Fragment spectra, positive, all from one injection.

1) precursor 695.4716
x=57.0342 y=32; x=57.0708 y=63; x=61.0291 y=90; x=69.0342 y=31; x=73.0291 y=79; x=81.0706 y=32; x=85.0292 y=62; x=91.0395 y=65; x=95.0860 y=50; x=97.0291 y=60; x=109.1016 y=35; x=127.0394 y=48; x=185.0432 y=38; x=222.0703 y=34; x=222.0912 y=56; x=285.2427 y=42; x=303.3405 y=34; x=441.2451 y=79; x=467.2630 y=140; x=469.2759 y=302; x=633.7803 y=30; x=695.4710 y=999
Fragments with one fitting formula: 127.0394 C6H7O3+, 109.1016 C8H13+, 97.0291 C5H5O2+, 95.0860 C7H11+, 91.0395 C3H7O3+, 81.0706 C6H9+, 73.0291 C3H5O2+, 69.0342 C4H5O+, 61.0291 C2H5O2+. It comes off at 858 s.

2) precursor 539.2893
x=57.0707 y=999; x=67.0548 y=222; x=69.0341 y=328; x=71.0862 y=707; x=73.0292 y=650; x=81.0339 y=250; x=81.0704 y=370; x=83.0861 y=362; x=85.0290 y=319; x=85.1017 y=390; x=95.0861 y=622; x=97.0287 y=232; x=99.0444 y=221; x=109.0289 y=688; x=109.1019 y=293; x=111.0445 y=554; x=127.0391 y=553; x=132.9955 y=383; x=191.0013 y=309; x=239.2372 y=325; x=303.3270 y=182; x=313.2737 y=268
Fragments with one fitting formula: 127.0391 C6H7O3+, 111.0445 C6H7O2+, 109.1019 C8H13+, 109.0289 C6H5O2+, 99.0444 C5H7O2+, 97.0287 C5H5O2+, 95.0861 C7H11+, 85.1017 C6H13+, 85.0290 C4H5O2+, 83.0861 C6H11+, 81.0704 C6H9+, 81.0339 C5H5O+, 71.0862 C5H11+, 69.0341 C4H5O+, 67.0548 C5H7+. It comes off at 828 s.

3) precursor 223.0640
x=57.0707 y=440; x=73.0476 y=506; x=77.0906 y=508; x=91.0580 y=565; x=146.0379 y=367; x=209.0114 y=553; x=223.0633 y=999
Reads as metal adduct ion. Estimated probability 0.84. It comes off at 844 s.

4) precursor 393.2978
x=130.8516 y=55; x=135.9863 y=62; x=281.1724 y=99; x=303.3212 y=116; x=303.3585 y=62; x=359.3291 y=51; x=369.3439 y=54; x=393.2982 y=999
The ion is C22H42NaO4+. Another ion of the same compound would help confirm this. It comes off at 818 s.

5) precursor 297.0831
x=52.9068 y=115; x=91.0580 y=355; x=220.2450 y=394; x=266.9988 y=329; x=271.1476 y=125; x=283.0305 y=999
Likely iron adduct ion: FeC10H25O4S+. Estimated probability 0.68. It comes off at 950 s.

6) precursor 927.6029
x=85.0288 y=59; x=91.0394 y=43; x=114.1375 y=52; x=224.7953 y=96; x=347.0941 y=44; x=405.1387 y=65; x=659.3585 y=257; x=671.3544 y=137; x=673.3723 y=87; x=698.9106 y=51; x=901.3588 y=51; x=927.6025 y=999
Fragments with one fitting formula: 91.0394 C3H7O3+, 85.0288 C4H5O2+. It comes off at 771 s.

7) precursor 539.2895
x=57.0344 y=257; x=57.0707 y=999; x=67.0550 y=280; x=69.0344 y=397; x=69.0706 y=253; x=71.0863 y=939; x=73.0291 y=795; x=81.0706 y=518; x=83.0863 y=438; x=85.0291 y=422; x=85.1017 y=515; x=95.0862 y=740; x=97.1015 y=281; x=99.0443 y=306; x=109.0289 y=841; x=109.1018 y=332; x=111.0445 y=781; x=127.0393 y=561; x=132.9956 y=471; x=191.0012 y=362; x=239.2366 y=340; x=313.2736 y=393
Tentative composition C25H47O10S+. Another ion of the same compound would help confirm this. Estimated probability 0.73. It comes off at 861 s.
Peak assignments: 191.0012 C6H7O5S+ | 132.9956 C4H5O3S+ | 127.0393 C6H7O3+ | 111.0445 C6H7O2+ | 109.1018 C8H13+ | 109.0289 C6H5O2+ | 99.0443 C5H7O2+ | 97.1015 C7H13+ | 95.0862 C7H11+ | 85.1017 C6H13+ | 85.0291 C4H5O2+ | 83.0863 C6H11+ | 81.0706 C6H9+ | 73.0291 C3H5O2+ | 71.0863 C5H11+ | 69.0706 C5H9+ | 69.0344 C4H5O+ | 67.0550 C5H7+ | 57.0707 C4H9+ | 57.0344 C3H5O+

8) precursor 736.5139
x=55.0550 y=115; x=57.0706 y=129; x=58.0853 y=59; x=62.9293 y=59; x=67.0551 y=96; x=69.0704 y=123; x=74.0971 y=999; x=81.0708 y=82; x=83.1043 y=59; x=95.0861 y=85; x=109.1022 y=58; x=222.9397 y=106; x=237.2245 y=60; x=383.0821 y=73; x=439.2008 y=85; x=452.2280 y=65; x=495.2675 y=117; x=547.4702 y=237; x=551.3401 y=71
Fragments with one fitting formula: 95.0861 C7H11+, 74.0971 C4H12N+, 69.0704 C5H9+. It comes off at 911 s.

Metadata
Organism or sample type: Synechococcus elongatus
Mass spectrometer: Q Exactive HF
Preparation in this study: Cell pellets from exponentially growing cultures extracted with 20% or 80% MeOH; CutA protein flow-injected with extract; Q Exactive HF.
Treatment: CutA protein flow injection
Genotype: cutA knockout
Extract: 80% methanol
Project: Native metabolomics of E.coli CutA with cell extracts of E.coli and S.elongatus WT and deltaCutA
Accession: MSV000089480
